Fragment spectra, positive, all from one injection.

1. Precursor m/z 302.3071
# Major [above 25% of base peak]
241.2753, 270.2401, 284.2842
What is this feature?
The ion is C18H40NO2+. Much of the strong signal is not assigned to this ion. Eluted at 514 s.

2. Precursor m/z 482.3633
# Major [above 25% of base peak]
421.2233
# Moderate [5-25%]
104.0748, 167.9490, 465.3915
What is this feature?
The ion is C24H53NO6P+. This scan alone may not settle the call. Much of the strong signal is not assigned to this ion. Eluted at 514 s.

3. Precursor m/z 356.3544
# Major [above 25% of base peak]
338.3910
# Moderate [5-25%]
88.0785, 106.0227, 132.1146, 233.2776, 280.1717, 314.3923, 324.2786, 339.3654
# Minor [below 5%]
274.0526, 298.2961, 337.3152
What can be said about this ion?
The ion is C22H46NO2+. Much of the strong signal is not assigned to this ion. Eluted at 521 s.

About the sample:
Organism or sample type: Homo sapiens
Mass spectrometer: LTQ Orbitrap Velos
Study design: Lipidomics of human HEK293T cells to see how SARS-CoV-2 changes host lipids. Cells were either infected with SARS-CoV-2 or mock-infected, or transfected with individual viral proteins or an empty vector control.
Strain: HEK293T
Treatment: empty vector control (PLVX)
Material: cells
Time: 48 h
Project: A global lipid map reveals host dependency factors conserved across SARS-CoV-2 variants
